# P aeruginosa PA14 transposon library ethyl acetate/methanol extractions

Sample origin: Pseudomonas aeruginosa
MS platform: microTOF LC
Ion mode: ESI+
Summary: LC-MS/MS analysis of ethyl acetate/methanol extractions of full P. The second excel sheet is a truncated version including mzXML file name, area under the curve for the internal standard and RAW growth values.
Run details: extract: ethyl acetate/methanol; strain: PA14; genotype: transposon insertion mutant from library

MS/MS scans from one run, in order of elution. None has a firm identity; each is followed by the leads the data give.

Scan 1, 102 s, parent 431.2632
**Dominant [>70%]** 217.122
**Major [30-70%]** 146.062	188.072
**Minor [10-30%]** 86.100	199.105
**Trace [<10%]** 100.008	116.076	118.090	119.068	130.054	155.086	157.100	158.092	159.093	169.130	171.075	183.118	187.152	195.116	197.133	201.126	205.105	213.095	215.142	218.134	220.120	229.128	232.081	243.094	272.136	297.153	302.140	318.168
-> Ion formula probably C18H35N6O6+. This ion alone may not settle the call. Estimated probability 0.79.

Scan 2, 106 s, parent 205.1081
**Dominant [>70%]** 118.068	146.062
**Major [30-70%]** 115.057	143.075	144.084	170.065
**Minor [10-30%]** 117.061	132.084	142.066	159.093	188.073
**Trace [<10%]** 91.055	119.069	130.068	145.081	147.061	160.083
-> Likely calcium adduct ion: CaC6H19N3O2+. Estimated probability 0.71.

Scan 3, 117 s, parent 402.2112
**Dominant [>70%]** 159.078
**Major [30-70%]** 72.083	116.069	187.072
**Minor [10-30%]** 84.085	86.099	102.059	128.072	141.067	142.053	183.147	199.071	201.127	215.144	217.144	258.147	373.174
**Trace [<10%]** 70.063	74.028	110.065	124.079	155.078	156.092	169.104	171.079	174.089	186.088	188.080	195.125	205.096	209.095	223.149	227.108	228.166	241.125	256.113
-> Ion formula probably C15H28N7O6+. The call may need more than this one scan. Estimated probability 0.54.
